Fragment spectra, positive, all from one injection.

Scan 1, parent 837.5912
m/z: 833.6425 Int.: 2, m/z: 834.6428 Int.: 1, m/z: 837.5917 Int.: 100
Best ion formula, uncertain: C42H86NaO14+. This ion alone may not settle the call. It comes off at 454 s.

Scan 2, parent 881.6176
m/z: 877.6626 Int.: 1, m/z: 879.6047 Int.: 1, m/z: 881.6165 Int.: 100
Best ion formula, uncertain: C44H90NaO15+. This ion alone may not settle the call. It comes off at 454 s.

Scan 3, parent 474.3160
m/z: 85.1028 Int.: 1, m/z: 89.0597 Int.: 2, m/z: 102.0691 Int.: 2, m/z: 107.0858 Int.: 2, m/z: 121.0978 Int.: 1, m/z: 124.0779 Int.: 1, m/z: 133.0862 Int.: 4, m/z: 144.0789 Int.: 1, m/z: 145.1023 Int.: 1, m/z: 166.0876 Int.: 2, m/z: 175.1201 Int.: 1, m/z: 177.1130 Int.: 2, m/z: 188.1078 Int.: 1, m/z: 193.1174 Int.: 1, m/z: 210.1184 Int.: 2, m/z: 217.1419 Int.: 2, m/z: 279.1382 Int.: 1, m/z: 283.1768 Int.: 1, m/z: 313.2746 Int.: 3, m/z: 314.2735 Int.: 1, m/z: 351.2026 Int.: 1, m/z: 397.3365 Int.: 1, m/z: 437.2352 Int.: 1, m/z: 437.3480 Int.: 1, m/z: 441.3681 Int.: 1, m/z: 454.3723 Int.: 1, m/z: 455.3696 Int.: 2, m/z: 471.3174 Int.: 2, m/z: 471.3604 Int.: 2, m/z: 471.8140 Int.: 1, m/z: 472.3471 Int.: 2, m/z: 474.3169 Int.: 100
Low-mass fragments fit 133.0862 C6H13O3+, 107.0858 C8H11+, 89.0597 C4H9O2+. Possible markers: 133.0862 (polyethylene glycol unit), 89.0597 (polyethylene glycol unit). No formula scored well. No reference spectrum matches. It comes off at 454 s.

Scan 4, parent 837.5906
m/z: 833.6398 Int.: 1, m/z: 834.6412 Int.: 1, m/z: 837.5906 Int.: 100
Best ion formula, uncertain: C42H86NaO14+. This ion alone may not settle the call. It comes off at 454 s.

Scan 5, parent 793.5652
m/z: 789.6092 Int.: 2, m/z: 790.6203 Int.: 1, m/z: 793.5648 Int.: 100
Best ion formula, uncertain: C40H82NaO13+. This ion alone may not settle the call. It comes off at 454 s.

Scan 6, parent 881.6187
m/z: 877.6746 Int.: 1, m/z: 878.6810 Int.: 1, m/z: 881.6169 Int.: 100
Best ion formula, uncertain: C44H90NaO15+. This ion alone may not settle the call. It comes off at 455 s.

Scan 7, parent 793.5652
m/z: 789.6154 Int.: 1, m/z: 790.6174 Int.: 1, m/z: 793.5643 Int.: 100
Best ion formula, uncertain: C40H82NaO13+. This ion alone may not settle the call. It comes off at 455 s.

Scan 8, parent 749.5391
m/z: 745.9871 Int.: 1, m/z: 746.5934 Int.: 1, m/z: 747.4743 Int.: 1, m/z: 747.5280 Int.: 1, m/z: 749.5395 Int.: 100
Best ion formula, uncertain: C38H78NaO12+. This ion alone may not settle the call. It comes off at 455 s.
